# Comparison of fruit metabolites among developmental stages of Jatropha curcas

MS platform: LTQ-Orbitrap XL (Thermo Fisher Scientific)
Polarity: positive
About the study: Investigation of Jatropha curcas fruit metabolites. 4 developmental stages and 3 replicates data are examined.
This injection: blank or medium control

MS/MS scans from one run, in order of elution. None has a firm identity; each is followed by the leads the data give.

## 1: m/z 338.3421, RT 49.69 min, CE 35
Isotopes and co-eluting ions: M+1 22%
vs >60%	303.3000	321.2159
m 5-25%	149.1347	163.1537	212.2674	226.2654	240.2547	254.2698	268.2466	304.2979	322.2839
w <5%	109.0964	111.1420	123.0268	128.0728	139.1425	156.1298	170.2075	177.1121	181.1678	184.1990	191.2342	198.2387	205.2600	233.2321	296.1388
Tentative composition C22H44NO+. The call may need more than this one scan. Some main peaks are unassigned, so the spectrum may be mixed.

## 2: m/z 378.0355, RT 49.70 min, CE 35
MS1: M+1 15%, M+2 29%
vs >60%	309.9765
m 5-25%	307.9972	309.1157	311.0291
Likely inorganic or metal-containing ion. This scan alone may not settle the call.

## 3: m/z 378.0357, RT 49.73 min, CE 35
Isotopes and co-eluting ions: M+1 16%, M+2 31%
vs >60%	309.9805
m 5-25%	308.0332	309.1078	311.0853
Likely inorganic or metal-containing ion. This scan alone may not settle the call.

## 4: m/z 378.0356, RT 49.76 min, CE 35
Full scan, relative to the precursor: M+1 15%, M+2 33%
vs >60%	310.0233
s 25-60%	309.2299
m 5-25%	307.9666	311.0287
Likely inorganic or metal-containing ion. This scan alone may not settle the call.

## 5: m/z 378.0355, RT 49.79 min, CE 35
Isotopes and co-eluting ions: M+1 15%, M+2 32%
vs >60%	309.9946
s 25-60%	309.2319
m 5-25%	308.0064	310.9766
Likely inorganic or metal-containing ion. This scan alone may not settle the call.

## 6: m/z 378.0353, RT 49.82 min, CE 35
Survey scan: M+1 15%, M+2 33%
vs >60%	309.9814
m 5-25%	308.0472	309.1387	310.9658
Likely inorganic or metal-containing ion.

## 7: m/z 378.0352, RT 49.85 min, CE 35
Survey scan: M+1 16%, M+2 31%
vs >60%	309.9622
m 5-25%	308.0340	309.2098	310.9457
Likely inorganic or metal-containing ion.

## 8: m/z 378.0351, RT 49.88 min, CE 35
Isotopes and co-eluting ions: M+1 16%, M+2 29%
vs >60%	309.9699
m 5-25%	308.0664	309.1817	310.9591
Likely inorganic or metal-containing ion. This scan alone may not settle the call.

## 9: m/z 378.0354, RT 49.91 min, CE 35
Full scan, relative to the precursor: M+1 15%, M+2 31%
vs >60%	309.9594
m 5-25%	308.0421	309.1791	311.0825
Likely inorganic or metal-containing ion. This scan alone may not settle the call.

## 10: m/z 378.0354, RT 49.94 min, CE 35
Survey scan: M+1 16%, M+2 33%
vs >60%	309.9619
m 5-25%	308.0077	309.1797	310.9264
Likely inorganic or metal-containing ion.

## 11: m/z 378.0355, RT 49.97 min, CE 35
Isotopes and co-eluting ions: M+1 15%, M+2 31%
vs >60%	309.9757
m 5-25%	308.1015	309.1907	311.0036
Likely inorganic or metal-containing ion. This scan alone may not settle the call.

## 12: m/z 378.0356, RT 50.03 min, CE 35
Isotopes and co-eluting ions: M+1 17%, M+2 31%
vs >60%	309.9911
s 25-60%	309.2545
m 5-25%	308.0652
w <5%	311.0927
Likely inorganic or metal-containing ion. This scan alone may not settle the call.

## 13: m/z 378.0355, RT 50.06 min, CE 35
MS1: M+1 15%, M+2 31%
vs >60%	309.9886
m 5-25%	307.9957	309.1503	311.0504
Likely inorganic or metal-containing ion. This scan alone may not settle the call.

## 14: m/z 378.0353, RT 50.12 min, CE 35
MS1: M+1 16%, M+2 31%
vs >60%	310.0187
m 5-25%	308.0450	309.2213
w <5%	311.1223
Likely inorganic or metal-containing ion. This scan alone may not settle the call.

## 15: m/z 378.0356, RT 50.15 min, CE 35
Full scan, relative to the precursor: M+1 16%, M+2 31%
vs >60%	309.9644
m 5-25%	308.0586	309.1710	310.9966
Likely inorganic or metal-containing ion. This scan alone may not settle the call.

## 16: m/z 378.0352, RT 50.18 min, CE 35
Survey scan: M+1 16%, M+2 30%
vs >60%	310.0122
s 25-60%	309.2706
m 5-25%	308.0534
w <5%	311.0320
Likely inorganic or metal-containing ion. This scan alone may not settle the call.
